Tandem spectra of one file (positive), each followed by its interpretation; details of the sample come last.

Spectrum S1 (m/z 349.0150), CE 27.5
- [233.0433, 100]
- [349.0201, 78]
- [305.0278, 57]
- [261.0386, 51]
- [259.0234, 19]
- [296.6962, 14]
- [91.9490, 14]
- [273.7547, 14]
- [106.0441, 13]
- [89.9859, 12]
Precursor loses CO2 to 305.0278. Formula candidates: C11H13N2O7S2+ (77% of fragment height). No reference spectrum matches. RT = 1.6 min

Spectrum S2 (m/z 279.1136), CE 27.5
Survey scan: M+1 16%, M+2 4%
- [279.1172, 100] [precursor]
- [148.0432, 35] [C5H10NO2S+]
- [116.0168, 19] [C4H6NOS+]
- [116.0710, 2] [C5H10NO2+]
- [247.0906, 2] [C13H15N2OS+]
- [88.0218, 2] [C3H6NS+]
- [132.0813, 2] [C9H10N+]
- [88.0396, 1]
- [162.0916, 1]
- [160.0429, 1]
Best ion formula, uncertain: C14H19N2O2S+. RT = 1.7 min

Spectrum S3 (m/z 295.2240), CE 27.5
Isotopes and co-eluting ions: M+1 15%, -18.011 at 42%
- [295.2277, 100] [precursor]
- [277.2175, 68] [C18H29O2+]
- [99.0808, 18] [C6H11O+]
- [145.0058, 15]
- [71.0859, 14] [C5H11+]
- [151.1127, 11] [C10H15O+]
- [93.0702, 10] [C7H9+]
- [97.1015, 10] [C7H13+]
- [121.1016, 9] [C9H13+]
- [125.0968, 9] [C8H13O+]
- [91.9542, 9]
- [165.1277, 8] [C11H17O+]
- [81.0702, 8] [C6H9+]
- [109.1017, 8] [C8H13+]
- [67.0547, 8] [C5H7+]
- [113.0970, 7] [C7H13O+]
- [91.9482, 7]
- [95.0860, 7] [C7H11+]
- [69.0702, 6] [C5H9+]
- [83.0858, 6] [C6H11+]
- [161.1334, 6] [C12H17+]
- [133.1019, 5] [C10H13+]
Composition C18H31O3+; not identified further. This scan alone may not settle the call. RT = 1.7 min

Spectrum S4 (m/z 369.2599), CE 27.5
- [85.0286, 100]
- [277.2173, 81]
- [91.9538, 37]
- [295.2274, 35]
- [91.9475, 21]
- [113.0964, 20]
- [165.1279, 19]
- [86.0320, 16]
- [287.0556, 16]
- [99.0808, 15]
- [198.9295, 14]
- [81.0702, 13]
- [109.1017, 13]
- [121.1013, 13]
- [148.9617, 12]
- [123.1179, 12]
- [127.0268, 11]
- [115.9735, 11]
Small ions: 123.1179 C9H15+, 121.1013 C9H13+, 109.1017 C8H13+, 85.0286 C4H5O2+, 81.0702 C6H9+. Formula: undetermined. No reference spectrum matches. The spectrum may be mixed. RT = 1.7 min

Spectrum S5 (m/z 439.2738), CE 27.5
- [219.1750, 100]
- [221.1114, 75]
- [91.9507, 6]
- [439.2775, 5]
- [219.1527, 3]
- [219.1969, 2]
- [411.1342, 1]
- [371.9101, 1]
Formula: undetermined. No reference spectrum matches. RT = 1.7 min

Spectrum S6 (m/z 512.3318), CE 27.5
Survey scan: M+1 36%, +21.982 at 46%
- [184.0739, 100] [C5H15NO4P+]
- [104.1073, 73] [C5H14NO+]
- [512.3340, 19] [precursor]
- [86.0968, 7] [C5H12N+]
- [494.3237, 6] [C24H49NO7P+]
- [91.9509, 4]
- [275.8030, 3]
- [244.1404, 3]
- [390.3521, 3]
- [256.7406, 3]
- [146.8665, 3]
- [454.4077, 3]
- [66.9698, 2]
Tentatively the lipid LPC 16:0;O (C24H50NO8P, [M+H]+). This ion alone may not settle the call. RT = 1.7 min

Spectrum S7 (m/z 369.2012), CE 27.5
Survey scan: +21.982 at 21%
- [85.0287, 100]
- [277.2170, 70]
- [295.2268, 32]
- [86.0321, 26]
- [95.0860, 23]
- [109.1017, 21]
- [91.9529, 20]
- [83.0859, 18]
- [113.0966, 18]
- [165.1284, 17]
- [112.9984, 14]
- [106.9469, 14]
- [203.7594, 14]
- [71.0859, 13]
Small ions: 109.1017 C8H13+, 95.0860 C7H11+, 85.0287 C4H5O2+, 83.0859 C6H11+, 71.0859 C5H11+. Formula: undetermined. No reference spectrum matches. RT = 1.7 min

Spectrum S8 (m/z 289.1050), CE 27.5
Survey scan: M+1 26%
- [215.0711, 100] [C13H11O3+]
- [187.0759, 98] [C12H11O2+]
- [247.0970, 77] [C14H15O4+]
- [289.1073, 76] [precursor]
- [261.1129, 50] [C15H17O4+]
- [229.0871, 44] [C14H13O3+]
- [219.1019, 42] [C13H15O3+]
- [145.0653, 28] [C10H9O+]
- [159.0810, 27] [C11H11O+]
- [219.1389, 20]
- [173.0602, 17] [C11H9O2+]
- [201.0919, 14] [C13H13O2+]
- [131.0861, 13] [C10H11+]
- [91.9537, 11]
- [99.0441, 11] [C5H7O2+]
- [177.0917, 10] [C11H13O2+]
- [169.0645, 10] [C12H9O+]
- [137.0604, 8] [C8H9O2+]
- [91.9486, 8]
- [197.0615, 8] [C13H9O2+]
- [211.0769, 7] [C14H11O2+]
- [141.0708, 7] [C11H9+]
Best ion formula, uncertain: C16H17O5+. RT = 1.7 min

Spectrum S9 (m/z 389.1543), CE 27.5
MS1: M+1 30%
- [389.1579, 100] [precursor]
- [359.1464, 20] [C18H24NaO6+]
- [91.9489, 11]
- [357.1316, 7] [C18H22NaO6+]
- [91.9552, 7]
- [327.1238, 5]
- [157.0133, 4] [C6H5O5+]
- [172.8943, 4]
- [109.9218, 3]
Best ion formula, uncertain: C19H26NaO7+. RT = 1.7 min

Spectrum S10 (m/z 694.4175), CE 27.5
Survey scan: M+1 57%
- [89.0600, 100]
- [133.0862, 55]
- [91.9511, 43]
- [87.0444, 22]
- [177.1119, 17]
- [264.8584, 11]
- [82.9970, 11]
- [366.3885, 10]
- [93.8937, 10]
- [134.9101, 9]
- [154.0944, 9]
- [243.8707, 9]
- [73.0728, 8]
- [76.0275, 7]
Small ions: 89.0600 C4H9O2+, 87.0444 C4H7O2+. Possible markers: 89.0600 (polyethylene glycol unit). Formula: undetermined. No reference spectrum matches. RT = 1.7 min

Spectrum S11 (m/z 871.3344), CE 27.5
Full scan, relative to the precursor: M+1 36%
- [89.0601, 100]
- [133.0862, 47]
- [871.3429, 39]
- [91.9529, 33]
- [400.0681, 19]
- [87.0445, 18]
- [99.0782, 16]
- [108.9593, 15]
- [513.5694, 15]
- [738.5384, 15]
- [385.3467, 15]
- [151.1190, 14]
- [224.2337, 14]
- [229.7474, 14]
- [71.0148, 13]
Small ions: 89.0601 C4H9O2+, 87.0445 C4H7O2+. Possible markers: 89.0601 (polyethylene glycol unit). Formula: undetermined. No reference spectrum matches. RT = 1.7 min

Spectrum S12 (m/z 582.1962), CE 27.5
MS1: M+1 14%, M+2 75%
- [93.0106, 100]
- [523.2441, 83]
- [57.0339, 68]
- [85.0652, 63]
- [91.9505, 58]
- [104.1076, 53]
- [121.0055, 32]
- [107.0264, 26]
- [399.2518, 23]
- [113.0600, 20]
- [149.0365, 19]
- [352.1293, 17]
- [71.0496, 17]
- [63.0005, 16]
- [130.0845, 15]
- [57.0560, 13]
Small ions: 104.1076 C5H14NO+, 57.0339 C3H5O+. Possible markers: 104.1076 (choline). Formula: undetermined. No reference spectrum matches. RT = 1.7 min

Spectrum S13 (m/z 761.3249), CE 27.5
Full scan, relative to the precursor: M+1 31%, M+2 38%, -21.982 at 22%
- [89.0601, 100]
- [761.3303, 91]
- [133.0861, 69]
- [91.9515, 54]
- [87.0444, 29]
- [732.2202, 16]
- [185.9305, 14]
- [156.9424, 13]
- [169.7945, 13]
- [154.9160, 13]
Small ions: 89.0601 C4H9O2+, 87.0444 C4H7O2+. Possible markers: 89.0601 (polyethylene glycol unit). Formula: undetermined. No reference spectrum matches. RT = 1.8 min

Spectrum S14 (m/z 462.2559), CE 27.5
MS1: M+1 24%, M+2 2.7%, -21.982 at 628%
- [104.1073, 100] [C5H14NO+]
- [403.1867, 92] [C17H33NaO7P+]
- [146.9822, 25] [C2H5NaO4P+]
- [257.2116, 16] [C15H29O3+]
- [86.0967, 16] [C5H12N+]
- [462.2599, 7] [precursor]
- [359.1604, 2]
Likely the lipid LPC 12:0 (C20H42NO7P, [M+Na]+). RT = 1.8 min

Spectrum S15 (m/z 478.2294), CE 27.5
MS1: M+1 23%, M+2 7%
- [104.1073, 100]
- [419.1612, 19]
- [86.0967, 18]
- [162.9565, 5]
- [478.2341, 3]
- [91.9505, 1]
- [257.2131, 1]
Small ions: 104.1073 C5H14NO+, 86.0967 C5H12N+. Possible markers: 104.1073 (choline), 86.0967 (leucine or isoleucine immonium). Formula candidates: C20H42KNO7P+ (95% of fragment height). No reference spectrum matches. RT = 1.8 min

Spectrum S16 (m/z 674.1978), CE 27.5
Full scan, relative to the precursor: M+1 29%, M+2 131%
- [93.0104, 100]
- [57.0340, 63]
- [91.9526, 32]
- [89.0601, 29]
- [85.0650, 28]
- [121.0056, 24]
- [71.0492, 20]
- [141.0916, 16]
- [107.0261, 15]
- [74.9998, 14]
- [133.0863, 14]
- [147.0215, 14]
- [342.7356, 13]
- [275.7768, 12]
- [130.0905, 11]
Small ions: 89.0601 C4H9O2+, 57.0340 C3H5O+. Possible markers: 89.0601 (polyethylene glycol unit). Formula: undetermined. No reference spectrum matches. RT = 1.9 min

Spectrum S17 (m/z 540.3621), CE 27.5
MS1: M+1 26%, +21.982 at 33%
- [184.0740, 100] [C5H15NO4P+]
- [104.1074, 70] [C5H14NO+]
- [540.3675, 16] [precursor]
- [91.9527, 8]
- [86.0967, 7] [C5H12N+]
- [522.3550, 6] [C26H53NO7P+]
- [536.1179, 3]
- [125.8335, 2]
Tentatively the lipid LPC 18:0;O (C26H54NO8P, [M+H]+). RT = 1.9 min

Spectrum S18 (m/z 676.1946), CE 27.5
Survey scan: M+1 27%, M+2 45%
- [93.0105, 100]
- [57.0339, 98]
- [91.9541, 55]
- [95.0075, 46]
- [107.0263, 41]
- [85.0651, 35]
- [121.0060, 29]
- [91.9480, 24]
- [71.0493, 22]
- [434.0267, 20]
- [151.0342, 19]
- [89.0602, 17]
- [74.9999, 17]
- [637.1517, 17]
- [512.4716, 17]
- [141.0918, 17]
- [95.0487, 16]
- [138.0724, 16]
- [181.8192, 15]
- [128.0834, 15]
Small ions: 89.0602 C4H9O2+, 57.0339 C3H5O+. Possible markers: 89.0602 (polyethylene glycol unit). Formula: undetermined. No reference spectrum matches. RT = 1.9 min

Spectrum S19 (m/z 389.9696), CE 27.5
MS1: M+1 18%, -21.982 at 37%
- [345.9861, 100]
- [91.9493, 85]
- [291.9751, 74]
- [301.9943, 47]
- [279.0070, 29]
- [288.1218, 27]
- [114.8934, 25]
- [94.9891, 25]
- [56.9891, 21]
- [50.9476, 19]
Reads as inorganic or metal-containing ion. RT = 1.9 min

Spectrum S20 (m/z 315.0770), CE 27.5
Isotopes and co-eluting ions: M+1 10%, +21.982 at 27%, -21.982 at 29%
- [315.0807, 100] [precursor]
- [182.0428, 6] [C6H9NNaO4+]
- [257.0752, 4] [C8H14N2NaO6+]
- [138.0545, 1] [C7H8NO2+]
[M+Na]+ of C10H16N2O8, probably EDTA, O=C(O)CN(CCN(CC(=O)O)CC(=O)O)CC(=O)O. RT = 1.9 min.
Candidates for C10H16N2O8 [M+Na]+, with the chance of each: EDTA, O=C(O)CN(CCN(CC(=O)O)CC(=O)O)CC(=O)O, p=0.72 | none of these, p=0.28

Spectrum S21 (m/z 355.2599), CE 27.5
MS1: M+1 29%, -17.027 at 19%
- [355.2635, 100] [precursor]
- [91.9532, 15]
- [95.0860, 8] [C7H11+]
- [245.1548, 7] [C16H21O2+]
- [145.1016, 5] [C11H13+]
- [147.1183, 4] [C11H15+]
- [133.1010, 4] [C10H13+]
- [81.0699, 4] [C6H9+]
- [309.0056, 4]
- [245.0345, 4]
- [138.8393, 3]
- [97.1004, 3] [C7H13+]
- [63.8988, 3]
Composition C24H35O2+; not identified further. Likely class: Steroids and steroid derivatives. This scan alone may not settle the call. RT = 1.9 min.
Candidates for C24H38O4 [M+H-2H2O]+, with the chance of each: Apocholic acid, CC(CCC(=O)O)C1CCC2=C3CCC4CC(O)CCC4(C)C3CC(O)C21C, p=0.29 | CC(CCC(=O)O)C1CCC2C3C(O)CC4CCC=CC4(C)C3CC(O)C12C, p=0.09 | none of these, p=0.62

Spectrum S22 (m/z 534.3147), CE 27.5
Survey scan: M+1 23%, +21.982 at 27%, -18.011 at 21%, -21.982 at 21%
- [184.0739, 100] [C5H15NO4P+]
- [104.1073, 74] [C5H14NO+]
- [534.3213, 12] [precursor]
- [86.0966, 9] [C5H12N+]
- [91.9524, 6]
- [89.0529, 3]
Likely the lipid PC 18:2 (C26H48NO8P, [M+H]+). RT = 1.9 min

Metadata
Mass spectrometer: Thermo Q Exactive Orbitrap
This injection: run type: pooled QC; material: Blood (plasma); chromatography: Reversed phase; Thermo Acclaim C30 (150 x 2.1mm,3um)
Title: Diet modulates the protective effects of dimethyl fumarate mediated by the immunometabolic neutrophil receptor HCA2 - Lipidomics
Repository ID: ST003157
